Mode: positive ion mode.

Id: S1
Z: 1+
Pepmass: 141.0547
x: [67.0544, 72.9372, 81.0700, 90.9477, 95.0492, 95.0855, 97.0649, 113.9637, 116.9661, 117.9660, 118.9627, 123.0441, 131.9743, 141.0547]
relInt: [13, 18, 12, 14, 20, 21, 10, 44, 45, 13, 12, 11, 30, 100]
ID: C7H9O3+; most likely C7H8O3 as [M+H]+. No structure assigned. Retention time: 1.7 min.

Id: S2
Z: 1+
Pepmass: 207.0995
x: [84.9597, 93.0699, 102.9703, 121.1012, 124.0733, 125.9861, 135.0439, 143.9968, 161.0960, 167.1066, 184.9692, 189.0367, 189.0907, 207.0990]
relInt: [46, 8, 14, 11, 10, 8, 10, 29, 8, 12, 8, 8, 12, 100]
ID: Tentative composition C10H16NaO3+. A better scan would help confirm this. Retention time: 1.8 min.

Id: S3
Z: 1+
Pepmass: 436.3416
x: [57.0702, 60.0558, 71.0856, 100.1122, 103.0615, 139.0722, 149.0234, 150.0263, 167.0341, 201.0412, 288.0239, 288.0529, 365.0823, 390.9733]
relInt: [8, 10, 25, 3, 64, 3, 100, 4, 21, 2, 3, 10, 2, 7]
assignment: ["C4H9+", null, "C5H11+", null, null, null, "C8H5O3+", null, "C8H7O4+", null, null, null, null, null]
ID: Composition C26H46NO4+; not identified further. A better scan would help confirm this. Confidence 0.93. Retention time: 1.7 min.

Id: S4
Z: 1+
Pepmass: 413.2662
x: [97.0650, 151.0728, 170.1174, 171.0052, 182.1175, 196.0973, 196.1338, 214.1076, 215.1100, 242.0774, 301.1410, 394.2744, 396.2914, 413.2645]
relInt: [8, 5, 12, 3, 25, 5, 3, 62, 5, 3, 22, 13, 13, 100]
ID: Composition C24H38NaO4+; not identified further. A better scan would help confirm this. Retention time: 1.8 min.

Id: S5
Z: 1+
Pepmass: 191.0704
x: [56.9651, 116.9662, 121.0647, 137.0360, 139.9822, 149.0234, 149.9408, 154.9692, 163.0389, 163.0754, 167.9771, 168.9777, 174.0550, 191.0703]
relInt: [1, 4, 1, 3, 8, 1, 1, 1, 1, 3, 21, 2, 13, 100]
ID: Tentative composition C11H11O3+. A better scan would help confirm this. Retention time: 1.7 min.

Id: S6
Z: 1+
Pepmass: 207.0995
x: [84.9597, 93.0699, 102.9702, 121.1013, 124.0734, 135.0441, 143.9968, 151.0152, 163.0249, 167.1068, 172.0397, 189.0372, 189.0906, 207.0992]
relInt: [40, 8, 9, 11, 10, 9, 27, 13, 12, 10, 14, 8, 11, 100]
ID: Fragments with one fitting formula: 167.1068 C10H15O2+, 93.0699 C7H9+. Formula: undetermined. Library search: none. Retention time: 1.6 min.

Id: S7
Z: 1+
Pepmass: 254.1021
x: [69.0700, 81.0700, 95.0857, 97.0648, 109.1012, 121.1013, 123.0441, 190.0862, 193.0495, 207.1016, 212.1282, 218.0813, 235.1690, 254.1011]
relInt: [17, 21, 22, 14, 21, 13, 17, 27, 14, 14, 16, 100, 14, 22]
assignment: ["C5H9+ loss of C7H7NO5", "C6H9+ loss of C6H7NO5", "C7H11+ loss of C5H5NO5", "C6H9O+ loss of C6H7NO4", "C8H13+ loss of C4H3NO5", null, "C7H7O2+ loss of C5H9NO3", "C11H12NO2+ loss of CH2O2 + H2O", "C10H9O4+ loss of C2H7NO", null, null, "C12H12NO3+ loss of 2 H2O", null, "precursor"]
ID: Tentative composition C12H16NO5+. Confidence 0.83. Retention time: 1.7 min.

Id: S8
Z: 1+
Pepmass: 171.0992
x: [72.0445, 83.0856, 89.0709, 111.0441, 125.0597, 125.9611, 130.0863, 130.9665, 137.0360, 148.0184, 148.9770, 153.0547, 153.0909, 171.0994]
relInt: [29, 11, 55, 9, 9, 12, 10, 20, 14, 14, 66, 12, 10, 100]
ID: Fragments with one fitting formula: 130.0863 C6H12NO2+, 125.0597 C7H9O2+, 111.0441 C6H7O2+. Formula: undetermined. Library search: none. Retention time: 1.6 min.

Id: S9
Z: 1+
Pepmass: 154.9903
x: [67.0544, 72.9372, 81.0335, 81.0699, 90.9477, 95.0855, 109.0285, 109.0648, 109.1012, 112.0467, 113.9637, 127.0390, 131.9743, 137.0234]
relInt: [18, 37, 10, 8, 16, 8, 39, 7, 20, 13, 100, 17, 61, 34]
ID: Probably not a sample metabolite as such: iron adduct ion, FeC4H7N2O+. Confidence 0.93. Retention time: 1.6 min.

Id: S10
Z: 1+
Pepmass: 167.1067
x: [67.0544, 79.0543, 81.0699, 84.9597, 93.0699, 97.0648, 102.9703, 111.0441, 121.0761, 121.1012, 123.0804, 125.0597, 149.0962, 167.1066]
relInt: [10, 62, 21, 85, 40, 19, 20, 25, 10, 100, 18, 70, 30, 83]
assignment: ["C5H7+ loss of C5H8O2", "C6H7+ loss of C4H8O2", "C6H9+ loss of C4H6O2", null, "C7H9+ loss of C3H6O2", "C6H9O+ loss of C4H6O", null, "C6H7O2+ loss of C4H8", null, null, "C8H11O+ loss of C2H4O", "C7H9O2+ loss of C3H6", "C10H13O+ loss of H2O", "precursor"]
ID: C10H15O2+; most likely C10H14O2 as [M+H]+. No structure assigned. Confidence 0.76. Retention time: 1.7 min.
Possible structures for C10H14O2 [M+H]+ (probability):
0.20 Perillic acid, C=C(C)C1CC=C(C(=O)O)CC1
0.06 myrtenic acid, CC1(C)C2CC=C(C(=O)O)C1C2
0.74 not listed

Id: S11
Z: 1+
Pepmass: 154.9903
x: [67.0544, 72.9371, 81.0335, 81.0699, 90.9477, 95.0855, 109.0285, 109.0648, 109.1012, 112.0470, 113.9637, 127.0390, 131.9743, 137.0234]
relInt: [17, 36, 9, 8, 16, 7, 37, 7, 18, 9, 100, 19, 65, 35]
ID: Probably not a sample metabolite as such: iron adduct ion, FeC4H7N2O+. Confidence 0.93. Retention time: 1.7 min.

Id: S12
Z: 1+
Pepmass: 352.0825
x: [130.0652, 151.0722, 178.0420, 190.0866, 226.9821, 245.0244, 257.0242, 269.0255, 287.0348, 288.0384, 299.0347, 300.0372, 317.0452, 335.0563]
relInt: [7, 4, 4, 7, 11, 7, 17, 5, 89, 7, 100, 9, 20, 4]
assignment: ["C9H8N+", "C4H11N2O4+", "C10H9ClN+ loss of C3H11ClN2O4", "C11H12NO2+ loss of C2H8Cl2N2O2", null, "C10H11Cl2N2O+ loss of C3H9NO3", "C11H11Cl2N2O+ loss of C2H9NO3", null, "C12H13Cl2N2O2+ loss of CH7NO2", null, "C13H13Cl2N2O2+ loss of 2 H2O + NH3", null, "C13H15Cl2N2O3+ loss of H2O + NH3", "C13H17Cl2N2O4+ loss of NH3"]
ID: [M+NH4]+ of C13H16Cl2N2O4; best candidate, uncertain: CC(=O)Nc1ccc(C(O)C(CO)NC(=O)C(Cl)Cl)cc1. Class: Benzene and substituted derivatives. Confidence 0.67. Retention time: 1.8 min.
Possible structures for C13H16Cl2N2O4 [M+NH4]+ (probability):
0.67 CC(=O)Nc1ccc(C(O)C(CO)NC(=O)C(Cl)Cl)cc1
0.03 CC(=O)Nc1cccc(C(O)C(CO)NC(=O)C(Cl)Cl)c1 (in silico)
0.30 not listed

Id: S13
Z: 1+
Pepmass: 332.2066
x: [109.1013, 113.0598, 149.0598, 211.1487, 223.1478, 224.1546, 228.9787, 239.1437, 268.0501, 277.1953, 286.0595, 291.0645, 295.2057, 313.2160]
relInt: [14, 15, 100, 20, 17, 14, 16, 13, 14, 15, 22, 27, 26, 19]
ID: Tentative composition C16H30NO6+. A better scan would help confirm this. Retention time: 1.6 min.

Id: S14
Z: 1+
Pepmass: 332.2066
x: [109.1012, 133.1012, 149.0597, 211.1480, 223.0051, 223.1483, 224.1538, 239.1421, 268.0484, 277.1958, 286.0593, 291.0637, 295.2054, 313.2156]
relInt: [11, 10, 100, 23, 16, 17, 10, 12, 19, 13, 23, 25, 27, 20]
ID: Tentative composition C16H30NO6+. A better scan would help confirm this. Retention time: 1.8 min.

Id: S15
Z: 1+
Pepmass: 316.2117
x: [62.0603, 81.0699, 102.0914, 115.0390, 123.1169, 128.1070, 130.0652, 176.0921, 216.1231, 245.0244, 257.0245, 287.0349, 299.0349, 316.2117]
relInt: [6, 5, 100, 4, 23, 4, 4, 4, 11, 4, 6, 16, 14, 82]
assignment: ["C2H8NO+", "C6H9+", "C5H12NO+", "C5H7O3+", "C9H15+ loss of C7H15NO5", null, "C9H8N+ loss of C7H22O5", null, "C10H18NO4+ loss of C6H12O", null, null, null, null, "precursor"]
ID: Tentatively COC(=O)CCC(=O)OCCN1C(C)(C)CC(O)CC1(C)C or a related isomer (C16H29NO5, [M+H]+). Confidence 0.51. Retention time: 1.7 min.
Possible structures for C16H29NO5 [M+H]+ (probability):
0.12 COC(=O)CCC(=O)OCCN1C(C)(C)CC(O)CC1(C)C
0.03 C=C(CC(=O)OC)OOCCN1C(C)(C)CC(O)CC1(C)C
0.85 not listed

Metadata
Organism or sample type: Alternaria
Acquired on: Q Exactive
Sample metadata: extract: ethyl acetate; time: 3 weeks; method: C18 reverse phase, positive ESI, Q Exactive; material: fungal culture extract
Study: Chemical and Genetic Fungal Diversity
Tags: LCMS, ALTERNARIA
